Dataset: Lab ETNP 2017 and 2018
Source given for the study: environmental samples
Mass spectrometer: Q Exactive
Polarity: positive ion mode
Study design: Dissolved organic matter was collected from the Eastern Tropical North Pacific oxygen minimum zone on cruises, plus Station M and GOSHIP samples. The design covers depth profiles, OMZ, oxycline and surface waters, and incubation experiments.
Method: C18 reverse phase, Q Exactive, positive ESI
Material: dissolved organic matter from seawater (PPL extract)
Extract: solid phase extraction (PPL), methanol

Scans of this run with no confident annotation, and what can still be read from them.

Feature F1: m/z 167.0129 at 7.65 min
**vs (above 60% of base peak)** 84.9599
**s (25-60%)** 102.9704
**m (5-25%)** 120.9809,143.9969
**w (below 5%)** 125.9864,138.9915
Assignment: Likely inorganic or metal-containing ion. Estimated probability 0.80.

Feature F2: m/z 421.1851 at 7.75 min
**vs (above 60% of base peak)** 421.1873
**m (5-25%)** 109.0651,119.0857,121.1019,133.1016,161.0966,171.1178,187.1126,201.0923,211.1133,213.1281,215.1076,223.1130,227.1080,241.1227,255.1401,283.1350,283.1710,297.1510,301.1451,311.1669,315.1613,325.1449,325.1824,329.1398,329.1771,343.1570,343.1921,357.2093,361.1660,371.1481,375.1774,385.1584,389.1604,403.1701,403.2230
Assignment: Composition C22H29O8+; not identified further. This scan alone may not settle the call.

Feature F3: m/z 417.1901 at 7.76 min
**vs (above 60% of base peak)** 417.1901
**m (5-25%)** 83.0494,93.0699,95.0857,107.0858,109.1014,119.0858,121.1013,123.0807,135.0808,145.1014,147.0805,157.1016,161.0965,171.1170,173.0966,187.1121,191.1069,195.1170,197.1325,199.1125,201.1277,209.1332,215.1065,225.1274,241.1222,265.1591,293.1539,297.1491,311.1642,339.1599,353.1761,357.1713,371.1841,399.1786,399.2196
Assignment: Composition C23H29O7+; not identified further. This scan alone may not settle the call. Estimated probability 0.95.
Peak assignments: m/z 83.0494 C5H7O+; m/z 93.0699 C7H9+; m/z 95.0857 C7H11+; m/z 107.0858 C8H11+; m/z 109.1014 C8H13+; m/z 119.0858 C9H11+; m/z 121.1013 C9H13+; m/z 123.0807 C8H11O+; m/z 135.0808 C9H11O+; m/z 145.1014 C11H13+; m/z 147.0805 C10H11O+; m/z 157.1016 C12H13+; m/z 161.0965 C11H13O+; m/z 171.1170 C13H15+; m/z 173.0966 C12H13O+; m/z 187.1121 C13H15O+; m/z 191.1069 C12H15O2+; m/z 195.1170 C15H15+; m/z 197.1325 C15H17+; m/z 199.1125 C14H15O+; m/z 201.1277 C14H17O+; m/z 209.1332 C16H17+; m/z 215.1065 C14H15O2+; m/z 225.1274 C16H17O+ (C7H12O6 lost); m/z 241.1222 C16H17O2+ (C7H12O5 lost); m/z 265.1591 C19H21O+ (C4H8O6 lost); m/z 293.1539 C20H21O2+ (C3H8O5 lost); m/z 297.1491 C19H21O3+ (C4H8O4 lost); m/z 311.1642 C20H23O3+ (C3H6O4 lost); m/z 339.1599 C21H23O4+ (C2H6O3 lost); m/z 353.1761 C22H25O4+ (CH2O2 + H2O lost); m/z 357.1713 C21H25O5+ (C2H4O2 lost); m/z 417.1901 C23H29O7+ precursor

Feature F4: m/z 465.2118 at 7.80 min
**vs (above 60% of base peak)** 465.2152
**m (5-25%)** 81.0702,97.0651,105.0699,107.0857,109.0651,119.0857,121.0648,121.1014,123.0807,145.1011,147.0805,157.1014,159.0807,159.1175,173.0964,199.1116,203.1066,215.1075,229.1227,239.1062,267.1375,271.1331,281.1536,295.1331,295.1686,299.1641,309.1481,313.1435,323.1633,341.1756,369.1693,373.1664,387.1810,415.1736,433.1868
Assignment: Best ion formula, uncertain: C24H33O9+. Estimated probability 0.78.
Peak assignments: m/z 81.0702 C6H9+; m/z 97.0651 C6H9O+; m/z 105.0699 C8H9+; m/z 107.0857 C8H11+; m/z 109.0651 C7H9O+; m/z 119.0857 C9H11+; m/z 121.0648 C8H9O+; m/z 121.1014 C9H13+; m/z 123.0807 C8H11O+; m/z 145.1011 C11H13+; m/z 147.0805 C10H11O+; m/z 157.1014 C12H13+; m/z 159.0807 C11H11O+; m/z 159.1175 C12H15+; m/z 173.0964 C12H13O+; m/z 199.1116 C14H15O+; m/z 203.1066 C13H15O2+; m/z 215.1075 C14H15O2+; m/z 229.1227 C15H17O2+; m/z 239.1062 C16H15O2+; m/z 267.1375 C18H19O2+ (C6H14O7 lost); m/z 271.1331 C17H19O3+ (C7H14O6 lost); m/z 281.1536 C19H21O2+ (C5H12O7 lost); m/z 295.1686 C20H23O2+ (C4H10O7 lost); m/z 299.1641 C19H23O3+ (C5H10O6 lost); m/z 313.1435 C19H21O4+ (C5H12O5 lost); m/z 341.1756 C21H25O4+ (C3H8O5 lost); m/z 369.1693 C22H25O5+ (C2H8O4 lost); m/z 373.1664 C21H25O6+ (C3H8O3 lost); m/z 387.1810 C22H27O6+ (C2H6O3 lost); m/z 433.1868 C23H29O8+ (CH4O lost); m/z 465.2152 C24H33O9+ precursor
Structure candidates for C24H32O9 [M+H]+, most likely first: Renillafoulin A, CC(=O)OC1CCC(C)=CC2OC(=O)C(C)C2(O)C(OC(C)=O)C2C(C)(O)C(=O)C=CC12C, p=0.13; CC(=O)OCC1=CC2OC(=O)C(C)C2(O)C(O)C2C(C)C(=O)C=CC2(C)C(OC(C)=O)CC1, p=0.04; other, p=0.83

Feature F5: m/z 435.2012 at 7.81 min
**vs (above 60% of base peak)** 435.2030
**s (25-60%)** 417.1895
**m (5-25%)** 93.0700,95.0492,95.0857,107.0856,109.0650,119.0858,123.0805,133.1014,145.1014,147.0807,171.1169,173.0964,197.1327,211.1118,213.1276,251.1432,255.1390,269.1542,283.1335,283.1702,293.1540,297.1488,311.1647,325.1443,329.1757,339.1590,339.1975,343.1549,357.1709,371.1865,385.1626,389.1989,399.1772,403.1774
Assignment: C23H31O8+; most likely C23H30O8 as [M+H]+. No structure assigned. Estimated probability 0.85.
Peak assignments: m/z 93.0700 C7H9+; m/z 95.0492 C6H7O+; m/z 95.0857 C7H11+; m/z 107.0856 C8H11+; m/z 109.0650 C7H9O+; m/z 119.0858 C9H11+; m/z 123.0805 C8H11O+; m/z 133.1014 C10H13+; m/z 145.1014 C11H13+; m/z 147.0807 C10H11O+; m/z 171.1169 C13H15+; m/z 173.0964 C12H13O+; m/z 197.1327 C15H17+; m/z 211.1118 C15H15O+; m/z 213.1276 C15H17O+; m/z 251.1432 C18H19O+ (C5H12O7 lost); m/z 255.1390 C17H19O2+ (C6H12O6 lost); m/z 269.1542 C18H21O2+ (C5H10O6 lost); m/z 283.1335 C18H19O3+ (C5H12O5 lost); m/z 283.1702 C19H23O2+ (C4H8O6 lost); m/z 293.1540 C20H21O2+ (C3H10O6 lost); m/z 297.1488 C19H21O3+ (C4H10O5 lost); m/z 311.1647 C20H23O3+ (C3H8O5 lost); m/z 325.1443 C20H21O4+ (C3H10O4 lost); m/z 329.1757 C20H25O4+ (C3H6O4 lost); m/z 339.1590 C21H23O4+ (C2H8O4 lost); m/z 343.1549 C20H23O5+ (C3H8O3 lost); m/z 357.1709 C21H25O5+ (C2H6O3 lost); m/z 371.1865 C22H27O5+ (CH2O2 + H2O lost); m/z 435.2030 C23H31O8+ precursor

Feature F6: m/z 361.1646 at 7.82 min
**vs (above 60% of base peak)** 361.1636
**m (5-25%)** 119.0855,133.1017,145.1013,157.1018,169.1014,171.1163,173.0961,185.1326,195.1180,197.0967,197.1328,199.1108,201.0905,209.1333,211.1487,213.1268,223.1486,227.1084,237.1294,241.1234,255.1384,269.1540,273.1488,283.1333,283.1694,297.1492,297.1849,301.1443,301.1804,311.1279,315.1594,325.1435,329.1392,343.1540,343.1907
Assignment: C20H25O6+; most likely C20H24O6 as [M+H]+. No structure assigned. Estimated probability 0.71.
Peak assignments: m/z 119.0855 C9H11+; m/z 133.1017 C10H13+; m/z 145.1013 C11H13+; m/z 157.1018 C12H13+; m/z 169.1014 C13H13+ (C7H12O6 lost); m/z 171.1163 C13H15+ (C7H10O6 lost); m/z 173.0961 C12H13O+ (C8H12O5 lost); m/z 185.1326 C14H17+ (C6H8O6 lost); m/z 195.1180 C15H15+ (C5H10O6 lost); m/z 197.0967 C14H13O+ (C6H12O5 lost); m/z 197.1328 C15H17+ (C5H8O6 lost); m/z 201.0905 C13H13O2+ (C7H12O4 lost); m/z 209.1333 C16H17+ (C4H8O6 lost); m/z 211.1487 C16H19+ (C4H6O6 lost); m/z 213.1268 C15H17O+ (C5H8O5 lost); m/z 223.1486 C17H19+ (C3H6O6 lost); m/z 241.1234 C16H17O2+ (C4H8O4 lost); m/z 255.1384 C17H19O2+ (C3H6O4 lost); m/z 269.1540 C18H21O2+ (C2H4O4 lost); m/z 273.1488 C17H21O3+ (C3H4O3 lost); m/z 283.1333 C18H19O3+ (C2H6O3 lost); m/z 283.1694 C19H23O2+ (CH2O4 lost); m/z 297.1492 C19H21O3+ (CH2O2 + H2O lost); m/z 301.1443 C18H21O4+ (C2H4O2 lost); m/z 311.1279 C19H19O4+ (CH6O2 lost); m/z 315.1594 C19H23O4+ (CH2O2 lost); m/z 325.1435 C20H21O4+ (2 H2O lost); m/z 329.1392 C19H21O5+ (CH4O lost); m/z 343.1540 C20H23O5+ (H2O lost); m/z 361.1636 C20H25O6+ precursor

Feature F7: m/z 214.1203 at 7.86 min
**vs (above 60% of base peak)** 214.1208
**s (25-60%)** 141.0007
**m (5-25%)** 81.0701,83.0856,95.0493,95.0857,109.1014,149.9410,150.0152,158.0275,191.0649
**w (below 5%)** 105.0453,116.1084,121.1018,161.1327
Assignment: Composition C12H17NNaO+; not identified further. Another ion of the same compound would help confirm this.

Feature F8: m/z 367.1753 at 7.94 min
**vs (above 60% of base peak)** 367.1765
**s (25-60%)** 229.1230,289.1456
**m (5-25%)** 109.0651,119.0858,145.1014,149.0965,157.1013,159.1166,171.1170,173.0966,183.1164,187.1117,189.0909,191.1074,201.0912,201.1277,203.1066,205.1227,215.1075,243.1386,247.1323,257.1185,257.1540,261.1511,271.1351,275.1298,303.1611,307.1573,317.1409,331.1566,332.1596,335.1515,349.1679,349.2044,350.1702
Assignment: Composition C19H27O7+; not identified further. Estimated probability 1.00.
Peak assignments: m/z 109.0651 C7H9O+; m/z 119.0858 C9H11+; m/z 145.1014 C11H13+; m/z 149.0965 C10H13O+; m/z 157.1013 C12H13+; m/z 159.1166 C12H15+; m/z 171.1170 C13H15+ (C6H12O7 lost); m/z 173.0966 C12H13O+ (C7H14O6 lost); m/z 183.1164 C14H15+ (C5H12O7 lost); m/z 187.1117 C13H15O+ (C6H12O6 lost); m/z 189.0909 C12H13O2+ (C7H14O5 lost); m/z 191.1074 C12H15O2+ (C7H12O5 lost); m/z 201.0912 C13H13O2+ (C6H14O5 lost); m/z 201.1277 C14H17O+ (C5H10O6 lost); m/z 203.1066 C13H15O2+ (C6H12O5 lost); m/z 205.1227 C13H17O2+ (C6H10O5 lost); m/z 215.1075 C14H15O2+ (C5H12O5 lost); m/z 229.1230 C15H17O2+ (C4H10O5 lost); m/z 243.1386 C16H19O2+ (C3H8O5 lost); m/z 247.1323 C15H19O3+ (C4H8O4 lost); m/z 257.1185 C16H17O3+ (C3H10O4 lost); m/z 257.1540 C17H21O2+ (C2H6O5 lost); m/z 367.1765 C19H27O7+ precursor

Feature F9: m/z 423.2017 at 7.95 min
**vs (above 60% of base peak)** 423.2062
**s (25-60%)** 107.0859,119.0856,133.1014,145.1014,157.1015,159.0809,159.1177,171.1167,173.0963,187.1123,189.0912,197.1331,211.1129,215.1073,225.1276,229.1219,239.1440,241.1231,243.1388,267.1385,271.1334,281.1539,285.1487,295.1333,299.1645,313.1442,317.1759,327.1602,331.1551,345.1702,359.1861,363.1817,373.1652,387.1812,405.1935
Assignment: C22H31O8+; most likely C22H30O8 as [M+H]+. No structure assigned. Estimated probability 0.86.
Peak assignments: m/z 107.0859 C8H11+; m/z 119.0856 C9H11+; m/z 133.1014 C10H13+; m/z 145.1014 C11H13+; m/z 157.1015 C12H13+; m/z 159.0809 C11H11O+; m/z 159.1177 C12H15+; m/z 171.1167 C13H15+; m/z 173.0963 C12H13O+; m/z 187.1123 C13H15O+; m/z 189.0912 C12H13O2+; m/z 197.1331 C15H17+; m/z 211.1129 C15H15O+; m/z 215.1073 C14H15O2+; m/z 225.1276 C16H17O+ (C6H14O7 lost); m/z 229.1219 C15H17O2+ (C7H14O6 lost); m/z 239.1440 C17H19O+ (C5H12O7 lost); m/z 241.1231 C16H17O2+ (C6H14O6 lost); m/z 243.1388 C16H19O2+ (C6H12O6 lost); m/z 271.1334 C17H19O3+ (C5H12O5 lost); m/z 281.1539 C19H21O2+ (C3H10O6 lost); m/z 285.1487 C18H21O3+ (C4H10O5 lost); m/z 295.1333 C19H19O3+ (C3H12O5 lost); m/z 299.1645 C19H23O3+ (C3H8O5 lost); m/z 313.1442 C19H21O4+ (C3H10O4 lost); m/z 317.1759 C19H25O4+ (C3H6O4 lost); m/z 327.1602 C20H23O4+ (C2H8O4 lost); m/z 331.1551 C19H23O5+ (C3H8O3 lost); m/z 345.1702 C20H25O5+ (C2H6O3 lost); m/z 359.1861 C21H27O5+ (CH2O2 + H2O lost); m/z 363.1817 C20H27O6+ (C2H4O2 lost); m/z 373.1652 C21H25O6+ (CH6O2 lost); m/z 387.1812 C22H27O6+ (2 H2O lost); m/z 423.2062 C22H31O8+ precursor

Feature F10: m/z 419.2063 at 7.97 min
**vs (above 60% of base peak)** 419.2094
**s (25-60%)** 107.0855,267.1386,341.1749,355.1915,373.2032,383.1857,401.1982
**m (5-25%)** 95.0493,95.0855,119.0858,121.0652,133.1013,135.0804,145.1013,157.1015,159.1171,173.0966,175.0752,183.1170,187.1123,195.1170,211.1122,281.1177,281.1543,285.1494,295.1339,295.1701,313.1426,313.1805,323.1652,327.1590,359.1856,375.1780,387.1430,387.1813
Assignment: Composition C23H31O7+; not identified further. Estimated probability 0.99.
Peak assignments: m/z 95.0493 C6H7O+; m/z 95.0855 C7H11+; m/z 107.0855 C8H11+; m/z 119.0858 C9H11+; m/z 121.0652 C8H9O+; m/z 133.1013 C10H13+; m/z 135.0804 C9H11O+; m/z 145.1013 C11H13+; m/z 157.1015 C12H13+; m/z 159.1171 C12H15+; m/z 173.0966 C12H13O+; m/z 175.0752 C11H11O2+; m/z 183.1170 C14H15+; m/z 187.1123 C13H15O+; m/z 195.1170 C15H15+; m/z 211.1122 C15H15O+; m/z 267.1386 C18H19O2+ (C5H12O5 lost); m/z 281.1543 C19H21O2+ (C4H10O5 lost); m/z 285.1494 C18H21O3+ (C5H10O4 lost); m/z 295.1701 C20H23O2+ (C3H8O5 lost); m/z 313.1805 C20H25O3+ (C3H6O4 lost); m/z 323.1652 C21H23O3+ (C2H8O4 lost); m/z 327.1590 C20H23O4+ (C3H8O3 lost); m/z 341.1749 C21H25O4+ (C2H6O3 lost); m/z 355.1915 C22H27O4+ (CH2O2 + H2O lost); m/z 359.1856 C21H27O5+ (C2H4O2 lost); m/z 383.1857 C23H27O5+ (2 H2O lost); m/z 387.1813 C22H27O6+ (CH4O lost); m/z 419.2094 C23H31O7+ precursor

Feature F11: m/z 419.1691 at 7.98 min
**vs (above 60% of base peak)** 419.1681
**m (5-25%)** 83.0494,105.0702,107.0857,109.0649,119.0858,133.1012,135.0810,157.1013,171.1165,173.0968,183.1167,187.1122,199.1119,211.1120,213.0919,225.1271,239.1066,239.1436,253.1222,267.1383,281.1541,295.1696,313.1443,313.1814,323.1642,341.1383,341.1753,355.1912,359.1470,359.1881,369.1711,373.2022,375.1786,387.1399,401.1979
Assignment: Best ion formula, uncertain: C20H28NaO8+. Another ion of the same compound would help confirm this. Estimated probability 0.74.
Peak assignments: m/z 83.0494 C5H7O+; m/z 105.0702 C8H9+; m/z 107.0857 C8H11+; m/z 109.0649 C7H9O+; m/z 119.0858 C9H11+; m/z 133.1012 C10H13+; m/z 135.0810 C9H11O+; m/z 157.1013 C12H13+; m/z 171.1165 C13H15+; m/z 173.0968 C12H13O+; m/z 183.1167 C14H15+; m/z 187.1122 C13H15O+; m/z 199.1119 C14H15O+; m/z 211.1120 C15H15O+; m/z 213.0919 C14H13O2+; m/z 225.1271 C16H17O+ (C4H11NaO7 lost); m/z 239.1436 C17H19O+ (C3H9NaO7 lost); m/z 253.1222 C17H17O2+ (C3H11NaO6 lost); m/z 267.1383 C18H19O2+ (C2H9NaO6 lost); m/z 281.1541 C19H21O2+ (CH7NaO6 lost); m/z 313.1443 C19H21O4+ (CH7NaO4 lost); m/z 341.1383 C20H21O5+ (H7NaO3 lost); m/z 359.1470 C18H24NaO6+ (C2H4O2 lost); m/z 375.1786 C19H28NaO6+ (CO2 lost); m/z 419.1681 C20H28NaO8+ precursor

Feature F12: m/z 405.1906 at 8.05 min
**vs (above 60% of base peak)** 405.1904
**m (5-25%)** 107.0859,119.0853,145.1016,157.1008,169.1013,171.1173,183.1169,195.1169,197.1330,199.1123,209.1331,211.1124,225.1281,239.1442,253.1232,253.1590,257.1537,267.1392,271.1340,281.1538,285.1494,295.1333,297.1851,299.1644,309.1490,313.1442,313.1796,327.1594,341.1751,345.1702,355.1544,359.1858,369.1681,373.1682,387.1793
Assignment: C22H29O7+; most likely C22H28O7 as [M+H]+. No structure assigned. Estimated probability 0.71.
Peak assignments: m/z 107.0859 C8H11+; m/z 119.0853 C9H11+; m/z 145.1016 C11H13+; m/z 157.1008 C12H13+; m/z 169.1013 C13H13+; m/z 171.1173 C13H15+; m/z 183.1169 C14H15+; m/z 195.1169 C15H15+; m/z 197.1330 C15H17+; m/z 199.1123 C14H15O+; m/z 209.1331 C16H17+ (C6H12O7 lost); m/z 211.1124 C15H15O+ (C7H14O6 lost); m/z 225.1281 C16H17O+ (C6H12O6 lost); m/z 239.1442 C17H19O+ (C5H10O6 lost); m/z 253.1232 C17H17O2+ (C5H12O5 lost); m/z 253.1590 C18H21O+ (C4H8O6 lost); m/z 257.1537 C17H21O2+ (C5H8O5 lost); m/z 267.1392 C18H19O2+ (C4H10O5 lost); m/z 271.1340 C17H19O3+ (C5H10O4 lost); m/z 281.1538 C19H21O2+ (C3H8O5 lost); m/z 285.1494 C18H21O3+ (C4H8O4 lost); m/z 295.1333 C19H19O3+ (C3H10O4 lost); m/z 297.1851 C20H25O2+ (C2H4O5 lost); m/z 299.1644 C19H23O3+ (C3H6O4 lost); m/z 309.1490 C20H21O3+ (C2H8O4 lost); m/z 313.1442 C19H21O4+ (C3H8O3 lost); m/z 313.1796 C20H25O3+ (C2H4O4 lost); m/z 327.1594 C20H23O4+ (C2H6O3 lost); m/z 341.1751 C21H25O4+ (CH2O2 + H2O lost); m/z 345.1702 C20H25O5+ (C2H4O2 lost); m/z 355.1544 C21H23O5+ (CH6O2 lost); m/z 359.1858 C21H27O5+ (CH2O2 lost); m/z 405.1904 C22H29O7+ precursor
Structure candidates for C22H28O7 [M+H]+, most likely first: COC(=O)C1CC(OC)C(=O)C2C1(C)CCC1C(=O)OC(c3ccoc3)CC12C, p=0.06; COC1=CC(C)C2CC3OC(=O)CC4(O)C(C)=C(OC)C(=O)C(C2(C)C1=O)C34C, p=0.04; other, p=0.90

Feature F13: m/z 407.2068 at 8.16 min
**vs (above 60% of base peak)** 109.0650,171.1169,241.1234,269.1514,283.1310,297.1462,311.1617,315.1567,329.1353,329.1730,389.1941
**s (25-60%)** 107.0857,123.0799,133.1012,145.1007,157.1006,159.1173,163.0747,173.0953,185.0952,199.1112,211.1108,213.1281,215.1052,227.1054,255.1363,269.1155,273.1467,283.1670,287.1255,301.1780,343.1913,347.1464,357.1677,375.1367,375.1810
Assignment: Composition C22H31O7+; not identified further. This scan alone may not settle the call.

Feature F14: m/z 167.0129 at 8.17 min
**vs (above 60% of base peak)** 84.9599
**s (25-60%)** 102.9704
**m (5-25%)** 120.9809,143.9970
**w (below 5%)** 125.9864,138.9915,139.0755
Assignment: Likely inorganic or metal-containing ion. Estimated probability 0.80.

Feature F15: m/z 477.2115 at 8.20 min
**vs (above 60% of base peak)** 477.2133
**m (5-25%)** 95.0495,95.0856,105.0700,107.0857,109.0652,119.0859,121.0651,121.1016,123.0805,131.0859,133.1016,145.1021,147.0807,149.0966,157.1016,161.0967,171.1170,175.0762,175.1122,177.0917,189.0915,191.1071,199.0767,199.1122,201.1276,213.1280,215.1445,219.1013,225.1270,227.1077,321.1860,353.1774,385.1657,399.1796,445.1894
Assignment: Best ion formula, uncertain: C25H33O9+. This scan alone may not settle the call. Estimated probability 0.79.
Peak assignments: m/z 95.0495 C6H7O+; m/z 95.0856 C7H11+; m/z 105.0700 C8H9+; m/z 107.0857 C8H11+; m/z 109.0652 C7H9O+; m/z 119.0859 C9H11+; m/z 121.0651 C8H9O+; m/z 121.1016 C9H13+; m/z 123.0805 C8H11O+; m/z 131.0859 C10H11+; m/z 133.1016 C10H13+; m/z 145.1021 C11H13+; m/z 147.0807 C10H11O+; m/z 149.0966 C10H13O+; m/z 157.1016 C12H13+; m/z 161.0967 C11H13O+; m/z 171.1170 C13H15+; m/z 175.0762 C11H11O2+; m/z 175.1122 C12H15O+; m/z 177.0917 C11H13O2+; m/z 189.0915 C12H13O2+; m/z 191.1071 C12H15O2+; m/z 199.1122 C14H15O+; m/z 201.1276 C14H17O+; m/z 213.1280 C15H17O+; m/z 219.1013 C13H15O3+; m/z 225.1270 C16H17O+; m/z 227.1077 C15H15O2+; m/z 321.1860 C22H25O2+ (C3H8O7 lost); m/z 385.1657 C22H25O6+ (C3H8O3 lost); m/z 399.1796 C23H27O6+ (C2H6O3 lost); m/z 477.2133 C25H33O9+ precursor

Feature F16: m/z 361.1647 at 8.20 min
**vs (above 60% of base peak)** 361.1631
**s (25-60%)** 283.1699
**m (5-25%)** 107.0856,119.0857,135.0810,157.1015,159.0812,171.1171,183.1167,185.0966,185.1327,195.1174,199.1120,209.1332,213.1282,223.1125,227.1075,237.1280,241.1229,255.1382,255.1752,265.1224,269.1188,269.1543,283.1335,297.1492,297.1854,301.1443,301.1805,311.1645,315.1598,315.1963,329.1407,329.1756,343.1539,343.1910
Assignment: C20H25O6+; most likely C20H24O6 as [M+H]+. No structure assigned. Estimated probability 0.71.
Peak assignments: m/z 107.0856 C8H11+; m/z 119.0857 C9H11+; m/z 135.0810 C9H11O+; m/z 157.1015 C12H13+; m/z 159.0812 C11H11O+; m/z 171.1171 C13H15+ (C7H10O6 lost); m/z 183.1167 C14H15+ (C6H10O6 lost); m/z 185.0966 C13H13O+ (C7H12O5 lost); m/z 185.1327 C14H17+ (C6H8O6 lost); m/z 195.1174 C15H15+ (C5H10O6 lost); m/z 199.1120 C14H15O+ (C6H10O5 lost); m/z 209.1332 C16H17+ (C4H8O6 lost); m/z 213.1282 C15H17O+ (C5H8O5 lost); m/z 223.1125 C16H15O+ (C4H10O5 lost); m/z 227.1075 C15H15O2+ (C5H10O4 lost); m/z 237.1280 C17H17O+ (C3H8O5 lost); m/z 241.1229 C16H17O2+ (C4H8O4 lost); m/z 255.1382 C17H19O2+ (C3H6O4 lost); m/z 255.1752 C18H23O+ (C2H2O5 lost); m/z 265.1224 C18H17O2+ (C2H8O4 lost); m/z 269.1543 C18H21O2+ (C2H4O4 lost); m/z 283.1335 C18H19O3+ (C2H6O3 lost); m/z 283.1699 C19H23O2+ (CH2O4 lost); m/z 297.1492 C19H21O3+ (CH2O2 + H2O lost); m/z 301.1443 C18H21O4+ (C2H4O2 lost); m/z 315.1598 C19H23O4+ (CH2O2 lost); m/z 343.1539 C20H23O5+ (H2O lost); m/z 361.1631 C20H25O6+ precursor
